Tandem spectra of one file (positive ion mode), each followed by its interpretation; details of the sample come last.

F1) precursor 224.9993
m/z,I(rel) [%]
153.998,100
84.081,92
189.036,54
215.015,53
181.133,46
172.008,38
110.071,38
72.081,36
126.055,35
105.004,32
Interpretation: No annotation. Elutes at 0.3 min.

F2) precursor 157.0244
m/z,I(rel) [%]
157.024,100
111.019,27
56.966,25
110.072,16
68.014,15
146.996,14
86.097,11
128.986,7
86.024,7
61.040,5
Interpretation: [M+H]+ of C5H4N2O4; best candidate, uncertain: Orotic acid, O=C(O)c1cc(O)nc(O)n1. Elutes at 0.5 min.

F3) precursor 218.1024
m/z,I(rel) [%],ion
172.133,100,
154.123,97,
72.081,80,C4H10N+ (loss of C5H6O5)
154.086,38,C8H12NO2+ (loss of CH2O2 + H2O)
101.024,33,C4H5O3+ (loss of C5H11NO2)
172.097,25,C8H14NO3+ (loss of CH2O2)
118.087,22,C5H12NO2+ (loss of C4H4O3)
86.097,14,C5H12N+ (loss of C4H4O5)
109.101,12,C8H13+ (loss of CH3NO5)
200.092,12,C9H14NO4+ (loss of H2O)
Interpretation: The ion is C9H16NO5+. Class: Carboxylic acids and derivatives. Elutes at 1.1 min.

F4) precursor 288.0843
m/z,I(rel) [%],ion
288.084,100,C13H15NNaO5+ (precursor)
128.071,25,C6H10NO2+ (loss of C7H5NaO3)
141.016,22,C4H6NaO4+ (loss of C9H9NO)
188.068,19,C9H11NNaO2+ (loss of C4H4O3)
174.076,16,C7H12NO4+ (loss of C6H3NaO)
156.065,14,C7H10NO3+ (loss of C6H5NaO2)
142.063,7,C8H9NNa+ (loss of C5H6O5)
84.081,5,C5H10N+
101.060,3,C5H9O2+ (loss of C8H6NNaO3)
120.081,3,C8H10N+ (loss of C5H5NaO5)
Interpretation: Tentative composition C13H15NNaO5+. Elutes at 2.7 min.

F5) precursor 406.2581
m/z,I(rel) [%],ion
149.096,100,C10H13O+
406.260,30,C23H36NO5+ (precursor)
107.086,14,C8H11+
95.086,12,C7H11+
119.085,10,C9H11+
157.102,9,C12H13+
135.117,9,C10H15+
369.245,8,
85.065,8,C5H9O+
264.144,7,
Interpretation: Tentative composition C23H36NO5+. Elutes at 4.7 min.

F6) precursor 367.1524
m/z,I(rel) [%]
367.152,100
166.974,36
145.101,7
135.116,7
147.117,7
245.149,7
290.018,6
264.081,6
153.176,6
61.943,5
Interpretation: Fragments with one fitting formula: 147.117 C11H15+, 145.101 C11H13+, 135.116 C10H15+. Candidate ion formulas, none certain: C15H28O8P+ (53% of fragment height). Elutes at 5.8 min.

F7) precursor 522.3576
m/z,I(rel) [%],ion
166.086,100,C9H12NO2+
120.081,90,C8H10N+
504.350,28,
339.267,25,
321.256,17,
159.116,11,C12H15+
215.179,10,C16H23+
187.149,10,C14H19+
229.158,9,
201.164,8,C15H21+
Interpretation: Likely Phenylalanine conjugated chenodeoxycholic acid, CC(CCC(=O)NC(Cc1ccccc1)C(=O)O)C1CCC2C3C(O)CC4CC(O)CCC4(C)C3CCC12C or a close isomer (C33H49NO5, [M+H-H2O]+). Elutes at 6.0 min.
Candidates, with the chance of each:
Phe-DCA, CC(CCC(=O)NC(Cc1ccccc1)C(=O)O)C1CCC2C3CCC4CC(O)CCC4(C)C3CC(O)C12C as [M+H-H2O]+ 0.10
CC(CCC(=O)NC(Cc1ccccc1)C(=O)O)C1CCC2C3CC=C4CC(O)CCC4(C)C3CCC12C as [M+H]+ 0.09
Phenylalanine conjugated chenodeoxycholic acid, CC(CCC(=O)NC(Cc1ccccc1)C(=O)O)C1CCC2C3C(O)CC4CC(O)CCC4(C)C3CCC12C as [M+H-H2O]+ 0.05
not listed 0.76

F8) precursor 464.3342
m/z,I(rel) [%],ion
464.334,100,C25H47NNaO5+ (precursor)
210.110,11,C9H17NNaO3+
188.129,7,C9H18NO3+
193.888,5,
59.078,3,
Interpretation: Tentative composition C25H47NNaO5+. Elutes at 7.6 min.

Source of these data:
Organism or sample type: Rattus norvegicus
Instrument: Q Exactive
Latitude and longitude as deposited: 42.06 N, 87.67 W
Time: time point 2
Strain: Sprague Dawley
Extract: methanol-water methanol-water (1:1)
Treatment: control diet
Material: feces
Method: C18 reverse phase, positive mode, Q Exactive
Dataset: ONR Primary - Stool and Plasma
MassIVE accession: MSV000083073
